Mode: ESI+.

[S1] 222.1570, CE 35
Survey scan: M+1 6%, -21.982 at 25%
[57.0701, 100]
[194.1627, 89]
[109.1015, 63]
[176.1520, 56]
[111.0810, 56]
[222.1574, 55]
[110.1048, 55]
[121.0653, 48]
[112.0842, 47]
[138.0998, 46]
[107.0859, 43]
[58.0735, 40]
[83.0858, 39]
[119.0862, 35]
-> Ion formula C14H21O2+; adduct and structure open. The selected precursor is its M+1 isotope peak. RT 3.0 min.

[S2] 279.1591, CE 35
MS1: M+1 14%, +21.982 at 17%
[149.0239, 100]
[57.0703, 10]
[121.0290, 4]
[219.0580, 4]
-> [M+H]+ of C16H22O4; probably Dibutyl phthalate, CCCCOC(=O)c1ccccc1C(=O)OCCCC or a near isomer. Class: Benzene and substituted derivatives. Estimated probability 0.82. RT 3.0 min.
Chance of each structure for C16H22O4 [M+H]+: Dibutyl phthalate, CCCCOC(=O)c1ccccc1C(=O)OCCCC: 0.82; Diisobutyl phthalate, CC(C)COC(=O)c1ccccc1C(=O)OCC(C)C: 0.06; something else: 0.12

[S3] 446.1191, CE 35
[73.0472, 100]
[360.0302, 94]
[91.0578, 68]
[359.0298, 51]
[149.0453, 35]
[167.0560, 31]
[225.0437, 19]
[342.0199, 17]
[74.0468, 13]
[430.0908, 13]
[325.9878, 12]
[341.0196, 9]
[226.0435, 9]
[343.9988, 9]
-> Likely siloxane background ion. Estimated probability 0.95. RT 3.1 min.

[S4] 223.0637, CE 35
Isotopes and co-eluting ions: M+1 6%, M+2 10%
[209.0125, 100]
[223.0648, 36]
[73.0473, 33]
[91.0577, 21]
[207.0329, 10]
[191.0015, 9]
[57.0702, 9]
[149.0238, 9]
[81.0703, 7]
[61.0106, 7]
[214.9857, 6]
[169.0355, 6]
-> Likely metal adduct ion. Estimated probability 0.55. RT 3.1 min.

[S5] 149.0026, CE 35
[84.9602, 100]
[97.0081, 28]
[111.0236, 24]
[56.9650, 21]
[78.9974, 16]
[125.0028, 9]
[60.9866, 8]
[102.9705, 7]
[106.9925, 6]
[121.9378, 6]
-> Likely calcium adduct ion: CaC5H5N2O+. Estimated probability 0.70. The spectrum may be mixed. RT 3.1 min.

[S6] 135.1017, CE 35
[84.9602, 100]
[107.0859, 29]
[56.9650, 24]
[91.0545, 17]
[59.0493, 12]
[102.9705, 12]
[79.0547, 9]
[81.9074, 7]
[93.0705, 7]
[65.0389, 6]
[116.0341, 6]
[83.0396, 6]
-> Fragment formulas: 65.0389 C5H5+, 59.0493 C3H7O+. Ion formula probably C6H15O3+. Some main peaks are unassigned, so the spectrum may be mixed. The spectrum may be mixed. RT 3.1 min.

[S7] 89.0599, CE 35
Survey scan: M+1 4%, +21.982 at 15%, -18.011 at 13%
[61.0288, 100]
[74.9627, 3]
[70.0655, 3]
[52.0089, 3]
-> Likely formula C4H8O2 ([M+H]+, ion C4H9O2+). Estimated probability 0.74. RT 3.1 min.
Chance of each structure for C4H8O2 [M+H]+: Ethyl acetate, CCOC(C)=O: 0.36; Isopropyl formate, CC(C)OC=O: 0.08; something else: 0.56

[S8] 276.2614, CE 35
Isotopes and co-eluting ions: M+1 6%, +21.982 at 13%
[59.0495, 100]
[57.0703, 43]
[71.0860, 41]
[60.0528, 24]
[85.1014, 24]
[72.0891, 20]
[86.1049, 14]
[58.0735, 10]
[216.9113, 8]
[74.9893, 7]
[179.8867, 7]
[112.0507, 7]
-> Likely formula C16H34O3 ([M+H]+, ion C16H35O3+). The selected precursor is its M+1 isotope peak. Estimated probability 0.92. RT 3.1 min.

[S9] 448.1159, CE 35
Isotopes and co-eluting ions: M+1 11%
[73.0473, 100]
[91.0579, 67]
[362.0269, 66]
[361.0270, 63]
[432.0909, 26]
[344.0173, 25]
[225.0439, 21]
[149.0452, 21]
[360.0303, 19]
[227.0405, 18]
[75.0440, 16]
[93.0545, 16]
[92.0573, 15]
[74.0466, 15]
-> Likely metal adduct ion. Estimated probability 0.89. RT 3.1 min.

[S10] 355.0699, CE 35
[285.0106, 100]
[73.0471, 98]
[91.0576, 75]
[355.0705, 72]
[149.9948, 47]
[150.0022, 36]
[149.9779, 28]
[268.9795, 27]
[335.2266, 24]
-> Likely siloxane background ion. Estimated probability 0.95. RT 3.1 min.

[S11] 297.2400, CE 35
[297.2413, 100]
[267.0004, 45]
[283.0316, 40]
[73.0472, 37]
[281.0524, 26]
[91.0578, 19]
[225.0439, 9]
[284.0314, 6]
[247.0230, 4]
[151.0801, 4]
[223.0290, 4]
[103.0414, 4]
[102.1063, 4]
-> Ion formula C16H34NaO3+; adduct and structure open. This ion alone may not settle the call. Some main peaks are unassigned, so the spectrum may be mixed. The spectrum may be mixed. RT 3.1 min.

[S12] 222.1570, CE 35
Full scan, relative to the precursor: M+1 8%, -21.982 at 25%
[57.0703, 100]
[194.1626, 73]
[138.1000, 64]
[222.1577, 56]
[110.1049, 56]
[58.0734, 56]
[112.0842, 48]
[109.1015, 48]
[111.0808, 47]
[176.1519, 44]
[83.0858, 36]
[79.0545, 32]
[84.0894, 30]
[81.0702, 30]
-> Ion formula C14H21O2+; adduct and structure open. The selected precursor is its M+1 isotope peak. RT 3.1 min.

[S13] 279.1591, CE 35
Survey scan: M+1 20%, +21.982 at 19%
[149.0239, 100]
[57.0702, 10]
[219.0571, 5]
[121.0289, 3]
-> [M+H]+ of C16H22O4; probably Dibutyl phthalate, CCCCOC(=O)c1ccccc1C(=O)OCCCC or a near isomer. Class: Benzene and substituted derivatives. Estimated probability 0.82. RT 3.1 min.
Chance of each structure for C16H22O4 [M+H]+: Dibutyl phthalate, CCCCOC(=O)c1ccccc1C(=O)OCCCC: 0.82; Diisobutyl phthalate, CC(C)COC(=O)c1ccccc1C(=O)OCC(C)C: 0.06; something else: 0.12

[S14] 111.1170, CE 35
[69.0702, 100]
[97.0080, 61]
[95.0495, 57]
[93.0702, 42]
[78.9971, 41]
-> Ion formula C8H15+; adduct and structure open. The spectrum may be mixed. RT 3.1 min.

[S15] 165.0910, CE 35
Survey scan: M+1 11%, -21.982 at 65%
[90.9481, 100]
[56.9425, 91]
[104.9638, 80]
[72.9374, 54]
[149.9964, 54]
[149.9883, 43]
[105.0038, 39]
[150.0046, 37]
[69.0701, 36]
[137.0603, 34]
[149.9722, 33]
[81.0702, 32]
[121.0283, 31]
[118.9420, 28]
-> Ion formula C10H13O2+; adduct and structure open. May be an in-source fragment. Some main peaks are unassigned, so the spectrum may be mixed. RT 3.1 min.

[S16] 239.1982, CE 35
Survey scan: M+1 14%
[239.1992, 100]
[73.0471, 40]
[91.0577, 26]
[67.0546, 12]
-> Likely siloxane background ion. This scan alone may not settle the call. Estimated probability 0.93. RT 3.1 min.

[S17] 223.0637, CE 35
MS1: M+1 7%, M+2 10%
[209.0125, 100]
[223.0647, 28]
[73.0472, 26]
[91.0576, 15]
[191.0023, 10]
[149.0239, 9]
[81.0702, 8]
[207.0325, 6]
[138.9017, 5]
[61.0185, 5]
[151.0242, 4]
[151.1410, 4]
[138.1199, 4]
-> Likely metal adduct ion. Estimated probability 0.55. RT 3.2 min.

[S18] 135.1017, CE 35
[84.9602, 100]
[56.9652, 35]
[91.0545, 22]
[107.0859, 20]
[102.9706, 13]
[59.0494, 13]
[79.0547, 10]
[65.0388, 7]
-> Assigned ions: 65.0388 C5H5+, 59.0494 C3H7O+. Ion formula probably C6H15O3+. Some main peaks are unassigned, so the spectrum may be mixed. The spectrum may be mixed. RT 3.2 min.

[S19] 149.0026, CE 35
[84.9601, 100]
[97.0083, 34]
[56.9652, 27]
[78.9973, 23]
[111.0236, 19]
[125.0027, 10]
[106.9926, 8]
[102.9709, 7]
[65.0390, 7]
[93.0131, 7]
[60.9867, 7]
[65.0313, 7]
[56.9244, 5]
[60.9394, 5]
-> Likely calcium adduct ion: CaC5H5N2O+. Estimated probability 0.70. The spectrum may be mixed. RT 3.2 min.

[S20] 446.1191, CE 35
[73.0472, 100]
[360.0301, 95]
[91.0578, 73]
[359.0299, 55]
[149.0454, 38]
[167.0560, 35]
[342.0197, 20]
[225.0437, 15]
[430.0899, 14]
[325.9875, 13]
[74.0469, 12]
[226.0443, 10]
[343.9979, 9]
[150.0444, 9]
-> Likely siloxane background ion. Estimated probability 0.95. RT 3.2 min.

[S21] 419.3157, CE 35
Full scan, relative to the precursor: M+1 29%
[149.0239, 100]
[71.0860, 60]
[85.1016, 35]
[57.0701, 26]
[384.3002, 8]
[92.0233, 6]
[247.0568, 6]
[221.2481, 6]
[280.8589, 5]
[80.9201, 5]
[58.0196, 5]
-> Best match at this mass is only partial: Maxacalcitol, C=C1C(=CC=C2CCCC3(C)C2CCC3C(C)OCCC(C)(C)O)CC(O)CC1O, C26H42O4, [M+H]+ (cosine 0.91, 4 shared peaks). Candidate ion formulas, none certain: C26H43O4+ 0.85. Top candidate: [M+H]+ of C26H42O4. Assuming C26H43O4+: fragment formulas: 149.0239 C8H5O3+, 85.1016 C6H13+, 71.0860 C5H11+, 57.0701 C4H9+. RT 3.2 min.

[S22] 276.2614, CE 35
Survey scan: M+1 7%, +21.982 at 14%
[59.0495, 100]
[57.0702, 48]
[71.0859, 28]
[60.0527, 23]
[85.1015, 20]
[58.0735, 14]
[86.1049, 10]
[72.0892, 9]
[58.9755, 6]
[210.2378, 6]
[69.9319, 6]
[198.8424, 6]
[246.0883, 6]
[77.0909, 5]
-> Likely formula C16H34O3 ([M+H]+, ion C16H35O3+). The selected precursor is its M+1 isotope peak. Estimated probability 0.92. RT 3.2 min.

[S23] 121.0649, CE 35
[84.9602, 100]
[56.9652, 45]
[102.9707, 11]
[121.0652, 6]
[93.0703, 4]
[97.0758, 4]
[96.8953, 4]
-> Ion formula probably C8H9O+. The call may need more than this one scan. Some main peaks are unassigned, so the spectrum may be mixed. The spectrum may be mixed. RT 3.2 min.

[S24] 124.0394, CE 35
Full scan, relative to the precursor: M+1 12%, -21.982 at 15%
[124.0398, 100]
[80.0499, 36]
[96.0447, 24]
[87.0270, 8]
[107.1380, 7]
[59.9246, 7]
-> Tentatively nicotinic acid, O=C(O)c1cccnc1 (C6H5NO2, [M+H]+). Class: Pyridines and derivatives. Estimated probability 0.54. RT 3.2 min.
Chance of each structure for C6H5NO2 [M+H]+: nicotinic acid, O=C(O)c1cccnc1: 0.54; Isonicotinic acid, O=C(O)c1ccncc1: 0.18; something else: 0.28

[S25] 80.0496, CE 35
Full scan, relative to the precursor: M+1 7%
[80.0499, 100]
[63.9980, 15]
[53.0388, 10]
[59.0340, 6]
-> Ion formula probably C5H6N+. May be an in-source fragment. RT 3.2 min.

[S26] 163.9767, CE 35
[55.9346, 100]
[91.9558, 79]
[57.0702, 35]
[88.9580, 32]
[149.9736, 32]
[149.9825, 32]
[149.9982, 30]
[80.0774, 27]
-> Likely inorganic or metal-containing ion. Estimated probability 0.65. RT 3.2 min.

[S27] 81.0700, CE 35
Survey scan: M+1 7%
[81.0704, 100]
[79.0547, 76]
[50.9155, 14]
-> Ion formula C6H9+; adduct and structure open. This scan alone may not settle the call. RT 3.2 min.

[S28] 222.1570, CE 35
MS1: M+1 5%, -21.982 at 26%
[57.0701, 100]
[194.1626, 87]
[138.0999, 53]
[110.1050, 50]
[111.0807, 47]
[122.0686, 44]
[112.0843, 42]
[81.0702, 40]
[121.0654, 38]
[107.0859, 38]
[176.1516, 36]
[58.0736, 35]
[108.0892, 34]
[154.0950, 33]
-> Ion formula C14H21O2+; adduct and structure open. The selected precursor is its M+1 isotope peak. RT 3.2 min.

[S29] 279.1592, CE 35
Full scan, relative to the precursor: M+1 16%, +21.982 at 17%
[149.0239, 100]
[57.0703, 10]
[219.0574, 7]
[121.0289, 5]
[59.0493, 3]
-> [M+H]+ of C16H22O4; probably Dibutyl phthalate, CCCCOC(=O)c1ccccc1C(=O)OCCCC or a near isomer. Class: Benzene and substituted derivatives. Estimated probability 0.82. RT 3.2 min.
Chance of each structure for C16H22O4 [M+H]+: Dibutyl phthalate, CCCCOC(=O)c1ccccc1C(=O)OCCCC: 0.82; Diisobutyl phthalate, CC(C)COC(=O)c1ccccc1C(=O)OCC(C)C: 0.06; something else: 0.12

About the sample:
Species: Vibrio cholerae
MS platform: Thermo Fusion Orbitrap
Strain: N16961 background
Method: rp pos
Material: bacterial cells
Sample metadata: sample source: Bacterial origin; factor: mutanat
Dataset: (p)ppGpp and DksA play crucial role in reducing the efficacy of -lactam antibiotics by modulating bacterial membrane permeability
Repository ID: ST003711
